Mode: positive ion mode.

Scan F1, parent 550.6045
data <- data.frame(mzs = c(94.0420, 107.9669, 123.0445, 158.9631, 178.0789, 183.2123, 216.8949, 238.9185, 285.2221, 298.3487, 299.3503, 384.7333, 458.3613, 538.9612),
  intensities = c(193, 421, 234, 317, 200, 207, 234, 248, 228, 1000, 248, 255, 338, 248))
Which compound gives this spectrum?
Fragments with one fitting formula: 123.0445 C7H7O2+. Retention time: 554 s.

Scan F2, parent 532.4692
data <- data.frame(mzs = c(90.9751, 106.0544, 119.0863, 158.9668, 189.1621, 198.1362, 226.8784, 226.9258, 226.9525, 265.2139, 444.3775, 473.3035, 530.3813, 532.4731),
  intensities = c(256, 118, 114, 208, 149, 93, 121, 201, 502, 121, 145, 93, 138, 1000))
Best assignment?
The ion is C32H63NNaO3+. This ion alone may not settle the call. Retention time: 553 s.

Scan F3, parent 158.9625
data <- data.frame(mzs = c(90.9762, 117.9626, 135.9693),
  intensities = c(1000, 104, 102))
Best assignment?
Likely inorganic or metal-containing ion. Retention time: 554 s.

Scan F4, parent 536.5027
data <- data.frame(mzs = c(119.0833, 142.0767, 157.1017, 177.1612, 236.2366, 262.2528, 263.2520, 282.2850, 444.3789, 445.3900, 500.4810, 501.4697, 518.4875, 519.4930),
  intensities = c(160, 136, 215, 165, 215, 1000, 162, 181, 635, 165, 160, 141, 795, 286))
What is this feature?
Ion C34H66NO3+, likely [M+H]+ of C34H65NO3; structure open. Retention time: 556 s.

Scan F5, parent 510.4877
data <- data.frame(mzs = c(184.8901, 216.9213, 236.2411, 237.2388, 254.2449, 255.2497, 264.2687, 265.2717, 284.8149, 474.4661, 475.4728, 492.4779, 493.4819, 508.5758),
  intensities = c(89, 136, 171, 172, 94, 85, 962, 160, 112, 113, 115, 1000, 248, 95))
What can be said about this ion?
Ion C32H64NO3+, likely [M+H]+ of C32H63NO3; structure open. Class: Sphingolipids. This scan alone may not settle the call. Retention time: 551 s.
Peak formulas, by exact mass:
264.2687 C18H34N+
474.4661 C32H60NO+ loss of 2 H2O
492.4779 C32H62NO2+ loss of H2O

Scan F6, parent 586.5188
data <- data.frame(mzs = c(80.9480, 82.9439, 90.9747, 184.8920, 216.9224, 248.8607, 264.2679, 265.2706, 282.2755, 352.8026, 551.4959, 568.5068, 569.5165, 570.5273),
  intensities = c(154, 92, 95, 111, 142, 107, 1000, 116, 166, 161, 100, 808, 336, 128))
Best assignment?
Ion C38H68NO3+, likely [M+H]+ of C38H67NO3; structure open. Retention time: 555 s.
Peak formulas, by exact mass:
264.2679 C18H34N+
568.5068 C38H66NO2+ loss of H2O
569.5165 C38H67NO2+•

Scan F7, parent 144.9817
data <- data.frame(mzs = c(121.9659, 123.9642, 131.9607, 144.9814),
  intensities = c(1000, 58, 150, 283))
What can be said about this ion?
Likely inorganic or metal-containing ion. Retention time: 550 s.

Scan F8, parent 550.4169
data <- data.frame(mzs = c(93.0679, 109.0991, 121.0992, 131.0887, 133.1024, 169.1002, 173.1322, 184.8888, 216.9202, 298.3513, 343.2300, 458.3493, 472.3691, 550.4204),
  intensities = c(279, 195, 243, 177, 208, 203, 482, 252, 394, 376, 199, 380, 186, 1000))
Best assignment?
Precursor loses C6H6 to 472.3691. Fragments with one fitting formula: 173.1322 C13H17+. Retention time: 551 s.

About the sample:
Species: Homo sapiens
Instrument: impact
This injection: time: day 18; material: feces; extract: ethanol-water (9:1); method: C18 reverse phase, ESI positive, Maxis Impact HD; clinical group: healthy
Data set: Malawi Legume Study
Keywords: Stool, metabolomics
